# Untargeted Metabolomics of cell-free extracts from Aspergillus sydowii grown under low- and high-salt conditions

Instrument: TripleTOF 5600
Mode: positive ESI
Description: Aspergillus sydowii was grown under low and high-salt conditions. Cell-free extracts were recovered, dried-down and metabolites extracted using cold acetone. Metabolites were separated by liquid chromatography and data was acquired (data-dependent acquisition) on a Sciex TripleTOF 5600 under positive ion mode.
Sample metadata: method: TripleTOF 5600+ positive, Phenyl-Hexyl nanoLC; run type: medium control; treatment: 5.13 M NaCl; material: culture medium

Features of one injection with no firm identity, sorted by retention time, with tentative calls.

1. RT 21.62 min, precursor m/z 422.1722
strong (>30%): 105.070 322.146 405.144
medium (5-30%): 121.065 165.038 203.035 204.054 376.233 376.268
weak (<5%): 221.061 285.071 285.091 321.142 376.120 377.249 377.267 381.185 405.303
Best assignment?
Neutral losses: NH3 to 405.144. Small ions: 105.070 C8H9+. Tentative formulas, best first: C23H24N3O5+, score 0.46; C18H29N3NaO5S+, score 0.10. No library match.

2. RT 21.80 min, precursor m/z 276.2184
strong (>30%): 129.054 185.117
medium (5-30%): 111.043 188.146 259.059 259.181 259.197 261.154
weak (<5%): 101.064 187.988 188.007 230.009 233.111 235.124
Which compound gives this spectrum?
Tentative composition C14H30NO4+. Some main peaks are unassigned, so the spectrum may be mixed.

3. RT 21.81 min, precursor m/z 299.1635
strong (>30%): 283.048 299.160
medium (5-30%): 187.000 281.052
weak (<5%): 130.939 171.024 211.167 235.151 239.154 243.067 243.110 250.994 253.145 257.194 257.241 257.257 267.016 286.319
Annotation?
Tentative composition C17H24NaO3+. This ion alone may not settle the call. Some main peaks are unassigned, so the spectrum may be mixed.

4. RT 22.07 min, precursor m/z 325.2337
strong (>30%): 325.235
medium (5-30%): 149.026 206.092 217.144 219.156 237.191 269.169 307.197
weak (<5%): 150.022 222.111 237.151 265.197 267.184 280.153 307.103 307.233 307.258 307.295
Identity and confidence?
Composition C17H34NaO4+; not identified further. This ion alone may not settle the call.

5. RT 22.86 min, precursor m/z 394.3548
strong (>30%): 195.123 [C8H19O5+]
medium (5-30%): 89.060 133.087 151.091 177.110 261.158 377.261 377.308 377.332
weak (<5%): 113.064 132.106 142.081 235.104 247.165 261.175 316.319 353.149 371.125
Identity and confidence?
[M+NH4]+ of C21H44O5; a weak lead is 2-[2-[2-(2-tridecan-7-yloxyethoxy)ethoxy]ethoxy]ethanol, CCCCCCC(CCCCCC)OCCOCCOCCOCCO or something close to it. Likely class: Organooxygen compounds. A better scan would help confirm this.
Ranked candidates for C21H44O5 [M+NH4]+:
- 2-[2-[2-(2-tridecoxyethoxy)ethoxy]ethoxy]ethanol, CCCCCCCCCCCCCOCCOCCOCCOCCO 0.30
- 2-[2-[2-(2-tridecan-7-yloxyethoxy)ethoxy]ethoxy]ethanol, CCCCCCC(CCCCCC)OCCOCCOCCOCCO 0.03
- CCCCCCCCCCCC(C)OCCOCCOCCOCCO (in silico) 0.03
- none of these 0.64

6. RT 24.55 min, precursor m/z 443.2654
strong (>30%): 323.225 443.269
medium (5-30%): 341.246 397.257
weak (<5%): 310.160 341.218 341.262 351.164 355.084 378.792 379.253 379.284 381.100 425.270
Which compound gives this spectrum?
Neutral losses: CH2O2 to 397.257. Tentative formulas, best first: C22H40N2O5P+, score 0.13. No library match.

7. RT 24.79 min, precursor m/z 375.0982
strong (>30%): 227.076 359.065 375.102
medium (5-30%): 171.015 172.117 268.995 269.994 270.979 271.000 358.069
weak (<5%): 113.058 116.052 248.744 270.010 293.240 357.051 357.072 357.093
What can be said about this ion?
Tentative formulas, best first: C13H19N4O7S+, score 0.08. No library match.

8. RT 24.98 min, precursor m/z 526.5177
strong (>30%): 526.516 [C33H68NO3+ (precursor)]
medium (5-30%): 270.278 [C17H36NO+] 283.260 [C18H35O2+]
weak (<5%): 133.087 298.316 327.209
What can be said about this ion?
Tentative composition C33H68NO3+.
Ranked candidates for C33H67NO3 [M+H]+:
- 2-(2-methoxyethoxy)-N,N-di(tetradecyl)acetamide, CCCCCCCCCCCCCCN(CCCCCCCCCCCCCC)C(=O)COCCOC 0.14
- N-(2-hydroxyethyl)-N-(2-hydroxypentadecyl)hexadecanamide, CCCCCCCCCCCCCCCC(=O)N(CCO)CC(O)CCCCCCCCCCCCC 0.04
- none of these 0.82

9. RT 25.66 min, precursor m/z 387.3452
strong (>30%): 369.336 [C23H45O3+ (H2O lost)]
medium (5-30%): 109.100 [C8H13+] 125.130 257.250 [C16H33O2+] 277.283 295.294 295.318 313.314
weak (<5%): 57.071 [C4H9+] 95.088 97.095 113.125 151.145 281.050 295.207 299.294 [C19H39O2+ (C4H8O2 lost)] 368.165 387.341
What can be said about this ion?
A weak lead: MG 20:0, C23H46O4, [M+H]+. A better scan would help confirm this.
